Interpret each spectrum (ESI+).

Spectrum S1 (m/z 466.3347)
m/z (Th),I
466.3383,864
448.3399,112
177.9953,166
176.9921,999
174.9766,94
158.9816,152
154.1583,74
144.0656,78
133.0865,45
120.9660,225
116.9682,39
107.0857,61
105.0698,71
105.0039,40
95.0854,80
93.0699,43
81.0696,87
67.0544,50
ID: By mass alone: 144.0656 C6H10NO3+, 107.0857 C8H11+, 105.0698 C8H9+, 95.0854 C7H11+, 81.0696 C6H9+, 67.0544 C5H7+. No confident formula. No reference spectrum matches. It comes off at 497 s.

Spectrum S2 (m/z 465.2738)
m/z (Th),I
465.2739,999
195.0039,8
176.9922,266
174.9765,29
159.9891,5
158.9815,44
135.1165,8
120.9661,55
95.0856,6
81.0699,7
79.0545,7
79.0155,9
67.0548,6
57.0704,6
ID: Candidate ion formulas, none certain: C24H43NaO5P+, score 0.18. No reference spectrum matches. It comes off at 498 s.

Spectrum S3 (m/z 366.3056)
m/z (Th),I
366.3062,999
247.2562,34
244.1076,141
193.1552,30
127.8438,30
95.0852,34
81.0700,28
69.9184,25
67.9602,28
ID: By mass alone: 95.0852 C7H11+, 81.0700 C6H9+. No confident formula. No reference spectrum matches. It comes off at 501 s.

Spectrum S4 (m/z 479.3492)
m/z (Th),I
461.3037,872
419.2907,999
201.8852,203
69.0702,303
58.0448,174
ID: Ion C30H48NaO3+, likely [M+Na]+ of C30H48O3; structure open. Confidence 0.71. It comes off at 502 s.
Annotated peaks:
69.0702 C5H9+
419.2907 C27H40NaO2+
Chance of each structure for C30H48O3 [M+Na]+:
Testosterone undecanoate, CCCCCCCCCCC(=O)OC1CCC2C3CCC4=CC(=O)CCC4(C)C3CCC12C: 10%
something else: 90%

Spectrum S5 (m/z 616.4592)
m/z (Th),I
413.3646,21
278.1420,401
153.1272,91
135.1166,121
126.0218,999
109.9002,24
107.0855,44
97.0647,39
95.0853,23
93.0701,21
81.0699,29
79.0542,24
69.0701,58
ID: By mass alone: 153.1272 C10H17O+, 135.1166 C10H15+, 69.0701 C5H9+. Candidate ion formulas, none certain: C34H66NO6S+, score 0.36. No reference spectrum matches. It comes off at 508 s.

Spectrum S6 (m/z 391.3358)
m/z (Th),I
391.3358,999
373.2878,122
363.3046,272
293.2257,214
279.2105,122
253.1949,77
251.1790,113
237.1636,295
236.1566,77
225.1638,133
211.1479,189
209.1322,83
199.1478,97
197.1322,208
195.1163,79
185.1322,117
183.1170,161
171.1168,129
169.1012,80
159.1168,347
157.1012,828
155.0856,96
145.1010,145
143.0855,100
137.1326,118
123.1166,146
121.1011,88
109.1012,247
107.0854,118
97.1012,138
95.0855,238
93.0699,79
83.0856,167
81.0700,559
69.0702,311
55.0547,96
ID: Ion formula probably C29H43+. Likely class: Steroids and steroid derivatives. Confidence 0.76. It comes off at 524 s.
Annotated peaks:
55.0547 C4H7+
69.0702 C5H9+
81.0700 C6H9+
83.0856 C6H11+
93.0699 C7H9+
95.0855 C7H11+
97.1012 C7H13+
107.0854 C8H11+
109.1012 C8H13+
123.1166 C9H15+
137.1326 C10H17+
143.0855 C11H11+
145.1010 C11H13+
155.0856 C12H11+
157.1012 C12H13+
159.1168 C12H15+
169.1012 C13H13+
171.1168 C13H15+
183.1170 C14H15+
185.1322 C14H17+
195.1163 C15H15+
197.1322 C15H17+
199.1478 C15H19+
209.1322 C16H17+
211.1479 C16H19+
225.1638 C17H21+
237.1636 C18H21+
251.1790 C19H23+
253.1949 C19H25+
279.2105 C21H27+
293.2257 C22H29+
363.3046 C27H39+
391.3358 C29H43+ precursor

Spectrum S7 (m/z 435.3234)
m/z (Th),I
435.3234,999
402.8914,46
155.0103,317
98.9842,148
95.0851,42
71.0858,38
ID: Ion C23H48O5P+, likely [M+H]+ of C23H47O5P; structure open. Confidence 0.73. It comes off at 535 s.
Annotated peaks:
71.0858 C5H11+
95.0851 C7H11+
98.9842 H4O4P+
155.0103 C3H8O5P+
435.3234 C23H48O5P+ precursor
Chance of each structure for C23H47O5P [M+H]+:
2-didecoxyphosphorylpropanoic acid, CCCCCCCCCCOP(=O)(OCCCCCCCCCC)C(C)C(=O)O: 35%
bis(8-methylnonyl) oxiran-2-ylmethyl phosphate, CC(C)CCCCCCCOP(=O)(OCCCCCCCC(C)C)OCC1CO1: 7%
(3-oxo-4-propylicosyl) dihydrogen phosphate, CCCCCCCCCCCCCCCCC(CCC)C(=O)CCOP(=O)(O)O: 4%
icosyl dimethoxyphosphorylformate, CCCCCCCCCCCCCCCCCCCCOC(=O)P(=O)(OC)OC: 3%
something else: 51%

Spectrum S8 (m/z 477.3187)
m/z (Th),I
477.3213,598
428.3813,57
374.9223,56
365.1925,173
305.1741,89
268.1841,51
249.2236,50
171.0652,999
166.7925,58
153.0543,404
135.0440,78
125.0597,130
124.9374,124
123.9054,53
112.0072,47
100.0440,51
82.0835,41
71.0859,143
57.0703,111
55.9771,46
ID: Ion formula probably C26H46NaO6+. Confidence 0.69. It comes off at 539 s.
Annotated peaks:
57.0703 C4H9+
71.0859 C5H11+
125.0597 C7H9O2+
135.0440 C8H7O2+
153.0543 C8H9O3+
171.0652 C8H11O4+
365.1925 C18H30NaO6+
477.3213 C26H46NaO6+ precursor

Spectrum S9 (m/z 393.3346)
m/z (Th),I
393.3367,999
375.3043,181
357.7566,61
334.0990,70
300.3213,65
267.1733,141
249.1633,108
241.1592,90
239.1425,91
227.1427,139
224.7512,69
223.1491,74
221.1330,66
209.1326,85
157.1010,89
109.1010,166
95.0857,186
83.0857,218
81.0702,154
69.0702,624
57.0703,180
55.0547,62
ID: By mass alone: 157.1010 C12H13+, 109.1010 C8H13+, 95.0857 C7H11+, 83.0857 C6H11+, 81.0702 C6H9+, 69.0702 C5H9+, 57.0703 C4H9+, 55.0547 C4H7+. No confident formula. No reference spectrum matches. It comes off at 542 s.

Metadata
Source given for the study: environmental samples
Acquired on: Q Exactive
Sample: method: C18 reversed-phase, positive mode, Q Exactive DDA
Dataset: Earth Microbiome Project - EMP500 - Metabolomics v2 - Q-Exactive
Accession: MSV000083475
